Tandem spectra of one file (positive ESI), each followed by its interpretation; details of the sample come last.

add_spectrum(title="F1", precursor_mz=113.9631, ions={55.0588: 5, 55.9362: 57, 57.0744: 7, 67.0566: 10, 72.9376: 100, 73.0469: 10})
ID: Reads as inorganic or metal-containing ion. Observed at 894 s.

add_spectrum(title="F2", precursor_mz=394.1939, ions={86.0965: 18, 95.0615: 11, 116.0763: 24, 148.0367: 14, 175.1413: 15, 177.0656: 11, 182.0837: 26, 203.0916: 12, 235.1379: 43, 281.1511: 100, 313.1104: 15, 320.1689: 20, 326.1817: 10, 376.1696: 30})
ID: Low-mass fragments fit 95.0615 C5H7N2+, 86.0965 C5H12N+. Observed at 896 s.

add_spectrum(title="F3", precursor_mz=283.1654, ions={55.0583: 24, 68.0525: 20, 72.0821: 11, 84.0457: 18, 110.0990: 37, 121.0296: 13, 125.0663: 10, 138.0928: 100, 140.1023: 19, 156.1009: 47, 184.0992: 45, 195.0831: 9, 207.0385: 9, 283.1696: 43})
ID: Low-mass fragments fit 84.0457 C4H6NO+. Observed at 897 s.

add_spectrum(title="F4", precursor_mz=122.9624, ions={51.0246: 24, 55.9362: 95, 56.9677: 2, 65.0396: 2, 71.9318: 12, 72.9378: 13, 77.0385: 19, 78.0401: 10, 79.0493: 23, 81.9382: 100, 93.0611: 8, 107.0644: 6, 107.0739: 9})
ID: Reads as inorganic or metal-containing ion. Observed at 898 s.

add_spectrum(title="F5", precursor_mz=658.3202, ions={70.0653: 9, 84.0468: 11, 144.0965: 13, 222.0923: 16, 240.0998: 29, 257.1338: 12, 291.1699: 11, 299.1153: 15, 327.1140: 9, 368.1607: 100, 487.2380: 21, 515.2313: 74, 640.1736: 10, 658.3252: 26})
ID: Ion formula probably C36H44N5O7+. Observed at 898 s.
Candidates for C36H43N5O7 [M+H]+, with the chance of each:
- 0.20 Cycloaspeptide G, CC(C)CC1NC(=O)C(Cc2ccc(O)cc2)N(C)C(=O)C(C)NC(=O)c2ccccc2NC(=O)C(Cc2ccc(O)cc2)N(C)C1=O
- 0.80 not listed
Assigned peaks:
- 70.0653 = C4H8N+
- 222.0923 = C15H12NO+
- 291.1699 = C16H23N2O3+
- 299.1153 = C15H15N4O3+
- 327.1140 = C21H15N2O2+
- 368.1607 = C20H22N3O4+
- 658.3252 = precursor

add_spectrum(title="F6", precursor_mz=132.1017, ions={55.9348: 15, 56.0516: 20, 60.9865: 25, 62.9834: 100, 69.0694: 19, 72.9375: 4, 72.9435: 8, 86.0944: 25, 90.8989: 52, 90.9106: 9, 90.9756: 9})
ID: Ion formula C6H14NO2+; adduct and structure open. Much of the strong signal is not assigned to this ion. Observed at 900 s.

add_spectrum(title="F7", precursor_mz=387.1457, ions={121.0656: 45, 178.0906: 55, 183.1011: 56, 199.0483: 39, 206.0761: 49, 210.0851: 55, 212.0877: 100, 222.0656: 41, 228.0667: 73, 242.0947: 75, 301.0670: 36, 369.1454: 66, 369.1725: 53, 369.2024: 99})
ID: Low-mass fragments fit 121.0656 C8H9O+. Observed at 902 s.

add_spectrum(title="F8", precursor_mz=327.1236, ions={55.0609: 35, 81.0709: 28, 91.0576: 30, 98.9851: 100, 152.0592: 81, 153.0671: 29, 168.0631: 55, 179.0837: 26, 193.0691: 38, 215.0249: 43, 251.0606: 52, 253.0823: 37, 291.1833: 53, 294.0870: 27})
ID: Low-mass fragments fit 81.0709 C6H9+. Observed at 904 s.

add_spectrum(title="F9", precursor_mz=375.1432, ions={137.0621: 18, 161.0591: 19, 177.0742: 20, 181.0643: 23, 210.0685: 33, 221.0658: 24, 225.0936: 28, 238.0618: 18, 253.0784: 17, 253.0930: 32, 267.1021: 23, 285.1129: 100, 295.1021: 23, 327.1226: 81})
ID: Ion formula probably C20H23O7+. Observed at 904 s.
Assigned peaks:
- 161.0591 = C10H9O2+
- 181.0643 = C13H9O+ (loss of C7H14O6)
- 210.0685 = C14H10O2+•
- 221.0658 = C8H13O7+ (loss of C12H10)
- 238.0618 = C15H10O3+•
- 267.1021 = C17H15O3+ (loss of C3H8O4)
- 285.1129 = C17H17O4+ (loss of C3H6O3)
- 327.1226 = C19H19O5+ (loss of CH4O2)

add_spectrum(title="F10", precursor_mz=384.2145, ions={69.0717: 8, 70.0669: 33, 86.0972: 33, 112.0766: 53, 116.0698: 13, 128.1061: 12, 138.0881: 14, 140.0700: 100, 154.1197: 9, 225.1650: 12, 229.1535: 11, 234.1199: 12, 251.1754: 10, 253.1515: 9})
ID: Ion formula probably C18H30N3O6+. Observed at 906 s.
Assigned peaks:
- 86.0972 = C5H12N+
- 112.0766 = C6H10NO+
- 116.0698 = C5H10NO2+
- 128.1061 = C7H14NO+
- 138.0881 = C3H12N3O3+
- 140.0700 = C7H10NO2+
- 225.1650 = C17H21+ (loss of CH9N3O6)
- 229.1535 = C11H21N2O3+ (loss of C7H9NO3)
- 251.1754 = C14H23N2O2+ (loss of C4H7NO4)

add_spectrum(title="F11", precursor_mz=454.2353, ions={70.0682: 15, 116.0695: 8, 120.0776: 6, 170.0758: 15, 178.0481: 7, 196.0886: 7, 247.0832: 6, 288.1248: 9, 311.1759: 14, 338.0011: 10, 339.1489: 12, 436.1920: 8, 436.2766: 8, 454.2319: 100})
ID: No annotation. Observed at 906 s.

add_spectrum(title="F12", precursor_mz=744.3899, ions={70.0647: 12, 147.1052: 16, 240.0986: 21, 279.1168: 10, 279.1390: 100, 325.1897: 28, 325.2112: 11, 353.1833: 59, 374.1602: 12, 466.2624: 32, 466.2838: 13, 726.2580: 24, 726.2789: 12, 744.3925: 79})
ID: Low-mass fragments fit 70.0647 C4H8N+. Observed at 907 s.

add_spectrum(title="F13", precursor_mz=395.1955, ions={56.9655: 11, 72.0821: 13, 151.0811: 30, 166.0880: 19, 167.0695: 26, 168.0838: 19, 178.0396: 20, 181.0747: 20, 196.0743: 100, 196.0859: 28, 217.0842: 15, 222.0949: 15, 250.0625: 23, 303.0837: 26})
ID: Ion formula probably C23H27N2O4+. Observed at 910 s.
Candidates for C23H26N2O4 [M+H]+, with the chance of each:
- 0.30 Cc1c(C(=O)N2CCC(C3OCCC3C(=O)O)CC2)cccc1-c1ccccn1
- 0.70 not listed
Assigned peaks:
- 167.0695 = C9H11O3+
- 181.0747 = C9H11NO3+•
- 196.0743 = C10H12O4+•
- 196.0859 = C9H12N2O3+•
- 250.0625 = C16H10O3+•

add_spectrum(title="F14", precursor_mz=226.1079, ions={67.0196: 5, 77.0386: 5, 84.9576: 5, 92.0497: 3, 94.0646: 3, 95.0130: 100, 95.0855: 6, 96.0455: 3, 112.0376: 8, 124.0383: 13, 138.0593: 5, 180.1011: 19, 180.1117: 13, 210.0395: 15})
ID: Ion formula probably C11H16NO4+. The call may need more than this one scan. Observed at 910 s.
Candidates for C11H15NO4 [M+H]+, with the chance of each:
- 0.09 Furoyl-leucine, CC(C)CC(NC(=O)c1ccco1)C(=O)O
- 0.04 C=C=CC(=O)C(=O)NC(CC(C)C)C(=O)O (in silico)
- 0.87 not listed
Assigned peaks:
- 77.0386 = C6H5+ (loss of C5H11NO4)
- 95.0130 = C5H3O2+ (loss of C6H13NO2)
- 95.0855 = C7H11+ (loss of C4H5NO4)
- 180.1011 = C10H14NO2+ (loss of CH2O2)

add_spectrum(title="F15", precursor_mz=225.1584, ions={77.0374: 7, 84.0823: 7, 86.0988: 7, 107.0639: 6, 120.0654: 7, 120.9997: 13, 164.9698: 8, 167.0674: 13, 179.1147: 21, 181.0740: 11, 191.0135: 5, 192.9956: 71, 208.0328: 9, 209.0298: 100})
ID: Unknown. Observed at 911 s.

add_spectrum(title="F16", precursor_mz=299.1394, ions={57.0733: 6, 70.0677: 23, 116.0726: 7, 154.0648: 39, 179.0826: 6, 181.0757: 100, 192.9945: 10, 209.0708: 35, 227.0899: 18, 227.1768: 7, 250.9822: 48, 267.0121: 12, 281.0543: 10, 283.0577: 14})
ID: Ion formula probably C17H19N2O3+. Observed at 911 s.
Assigned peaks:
- 154.0648 = C11H8N+ (loss of C6H11NO3)
- 179.0826 = C9H11N2O2+ (loss of C8H8O)
- 181.0757 = C12H9N2+ (loss of C5H10O3)
- 209.0708 = C13H9N2O+ (loss of C4H10O2)

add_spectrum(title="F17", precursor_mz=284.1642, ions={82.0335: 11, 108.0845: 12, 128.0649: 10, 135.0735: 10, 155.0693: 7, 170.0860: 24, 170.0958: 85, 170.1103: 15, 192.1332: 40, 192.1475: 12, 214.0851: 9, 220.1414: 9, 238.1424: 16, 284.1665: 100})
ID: C18H22NO2+; most likely C18H21NO2 as [M+H]+. No structure assigned. Observed at 914 s.

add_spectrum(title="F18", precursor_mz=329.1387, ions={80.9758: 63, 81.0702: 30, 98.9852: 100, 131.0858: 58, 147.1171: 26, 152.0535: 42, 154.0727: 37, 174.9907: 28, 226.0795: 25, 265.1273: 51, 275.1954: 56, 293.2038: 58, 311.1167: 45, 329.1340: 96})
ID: Low-mass fragments fit 147.1171 C11H15+, 131.0858 C10H11+, 81.0702 C6H9+. Observed at 914 s.

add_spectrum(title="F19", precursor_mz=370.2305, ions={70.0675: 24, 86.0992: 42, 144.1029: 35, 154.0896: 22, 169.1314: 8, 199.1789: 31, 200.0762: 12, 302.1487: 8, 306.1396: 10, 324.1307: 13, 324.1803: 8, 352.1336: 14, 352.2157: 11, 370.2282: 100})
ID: Low-mass fragments fit 144.1029 C7H14NO2+. Observed at 914 s.

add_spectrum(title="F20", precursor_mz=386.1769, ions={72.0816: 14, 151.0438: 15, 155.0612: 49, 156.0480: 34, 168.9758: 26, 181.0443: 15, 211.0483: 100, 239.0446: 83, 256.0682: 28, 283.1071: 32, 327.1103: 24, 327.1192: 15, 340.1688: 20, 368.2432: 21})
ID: Low-mass fragments fit 72.0816 C4H10N+. Observed at 914 s.

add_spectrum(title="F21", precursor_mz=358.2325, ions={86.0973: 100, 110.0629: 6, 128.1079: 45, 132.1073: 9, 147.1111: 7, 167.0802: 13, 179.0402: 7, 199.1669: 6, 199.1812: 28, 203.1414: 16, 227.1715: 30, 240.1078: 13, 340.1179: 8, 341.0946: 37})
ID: Ion formula probably C17H32N3O5+. Observed at 917 s.
Assigned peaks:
- 86.0973 = C5H12N+
- 128.1079 = C7H14NO+
- 199.1812 = C11H23N2O+ (loss of C6H9NO4)

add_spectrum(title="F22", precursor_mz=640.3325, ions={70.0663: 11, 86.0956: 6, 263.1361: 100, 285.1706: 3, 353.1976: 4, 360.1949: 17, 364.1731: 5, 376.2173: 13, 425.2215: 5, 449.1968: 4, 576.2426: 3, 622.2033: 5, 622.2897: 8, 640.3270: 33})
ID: Low-mass fragments fit 86.0956 C5H12N+, 70.0663 C4H8N+. Observed at 917 s.

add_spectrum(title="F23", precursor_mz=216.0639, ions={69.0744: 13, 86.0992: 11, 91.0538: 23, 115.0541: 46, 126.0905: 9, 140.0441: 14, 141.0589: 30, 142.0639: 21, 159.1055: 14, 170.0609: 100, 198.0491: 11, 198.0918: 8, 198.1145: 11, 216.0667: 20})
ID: Ion formula probably C12H10NO3+. Observed at 918 s.
Candidates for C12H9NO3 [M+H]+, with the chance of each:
- 0.14 4-(1H-indol-3-yl)-2-oxobut-3-enoic acid, O=C(O)C(=O)C=Cc1c[nH]c2ccccc12 (in silico)
- 0.86 not listed
Assigned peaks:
- 91.0538 = C7H7+ (loss of C5H3NO3)
- 115.0541 = C9H7+ (loss of C3H3NO3)
- 170.0609 = C11H8NO+ (loss of CH2O2)
- 216.0667 = precursor

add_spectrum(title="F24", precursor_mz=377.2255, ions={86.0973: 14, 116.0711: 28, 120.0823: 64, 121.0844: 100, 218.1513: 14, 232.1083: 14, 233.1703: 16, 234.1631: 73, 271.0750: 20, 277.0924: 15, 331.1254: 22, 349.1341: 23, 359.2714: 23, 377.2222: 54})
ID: C20H30N3O4+; most likely C20H29N3O4 as [M+H]+. No structure assigned. The selected precursor is its M+1 isotope peak. Observed at 918 s.

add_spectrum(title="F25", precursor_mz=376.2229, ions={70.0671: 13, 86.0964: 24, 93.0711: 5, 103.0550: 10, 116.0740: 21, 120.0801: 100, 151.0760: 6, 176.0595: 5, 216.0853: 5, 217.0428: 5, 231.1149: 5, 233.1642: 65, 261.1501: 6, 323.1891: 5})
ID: C20H30N3O4+; most likely C20H29N3O4 as [M+H]+. No structure assigned. Observed at 919 s.
Candidates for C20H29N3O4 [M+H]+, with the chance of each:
- 0.37 Leu-Phe-Pro, CC(C)CC(N)C(=O)NC(Cc1ccccc1)C(=O)N1CCCC1C(=O)O
- 0.14 Ile-Phe-Pro, CCC(C)C(N)C(=O)NC(Cc1ccccc1)C(=O)N1CCCC1C(=O)O
- 0.09 Phe-Leu-Pro, CC(C)CC(NC(=O)C(N)Cc1ccccc1)C(=O)N1CCCC1C(=O)O
- 0.07 Phe-Ile-Pro, CCC(C)C(NC(=O)C(N)Cc1ccccc1)C(=O)N1CCCC1C(=O)O
- 0.33 not listed
Assigned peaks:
- 86.0964 = C5H12N+
- 93.0711 = C7H9+
- 103.0550 = C8H7+
- 120.0801 = C8H10N+
- 151.0760 = C9H11O2+
- 233.1642 = C14H21N2O+ (loss of C6H9NO3)
- 261.1501 = C16H21O3+ (loss of C4H9N3O)

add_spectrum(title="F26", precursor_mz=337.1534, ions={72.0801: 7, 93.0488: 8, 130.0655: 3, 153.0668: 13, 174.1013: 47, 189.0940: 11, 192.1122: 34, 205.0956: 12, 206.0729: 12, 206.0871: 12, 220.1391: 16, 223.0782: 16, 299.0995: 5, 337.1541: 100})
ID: C18H22N2NaO3+; most likely C18H22N2O3 as [M+Na]+. No structure assigned. This ion alone may not settle the call. Observed at 925 s.
Assigned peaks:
- 72.0801 = C4H10N+
- 130.0655 = C9H8N+
- 205.0956 = C9H14N2NaO2+ (loss of C9H8O)
- 206.0729 = C15H10O+•
- 337.1541 = precursor

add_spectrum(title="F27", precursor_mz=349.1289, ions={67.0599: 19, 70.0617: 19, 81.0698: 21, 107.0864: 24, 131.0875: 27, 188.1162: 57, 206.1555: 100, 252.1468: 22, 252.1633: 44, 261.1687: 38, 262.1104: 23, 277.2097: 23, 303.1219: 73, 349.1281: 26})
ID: Ion formula probably C18H21O7+. This ion alone may not settle the call. Observed at 925 s.

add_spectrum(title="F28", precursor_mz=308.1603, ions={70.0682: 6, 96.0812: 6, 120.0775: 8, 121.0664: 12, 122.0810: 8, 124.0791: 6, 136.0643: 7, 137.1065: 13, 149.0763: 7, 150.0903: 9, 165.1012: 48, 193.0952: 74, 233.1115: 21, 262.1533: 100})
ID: Low-mass fragments fit 122.0810 C4H12NO3+, 96.0812 C6H10N+. Observed at 927 s.

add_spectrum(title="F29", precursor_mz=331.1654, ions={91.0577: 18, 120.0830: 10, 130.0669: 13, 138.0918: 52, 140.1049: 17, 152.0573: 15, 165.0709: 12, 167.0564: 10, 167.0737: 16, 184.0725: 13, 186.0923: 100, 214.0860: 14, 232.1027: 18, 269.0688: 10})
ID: Ion formula probably C18H23N2O4+. Observed at 927 s.
Assigned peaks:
- 138.0918 = C8H12NO+ (loss of C10H11NO3)
- 152.0573 = C7H8N2O2+•
- 165.0709 = C13H9+ (loss of C5H14N2O4)
- 167.0737 = C12H9N+•
- 184.0725 = C9H12O4+•
- 186.0923 = C12H12NO+ (loss of C6H11NO3)
- 214.0860 = C13H12NO2+ (loss of C5H11NO2)

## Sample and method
Source given for the study: vinegar
MS platform: Agilent 5977B,  TripleTOF5600
Sample metadata: material: commercial vinegar
Title: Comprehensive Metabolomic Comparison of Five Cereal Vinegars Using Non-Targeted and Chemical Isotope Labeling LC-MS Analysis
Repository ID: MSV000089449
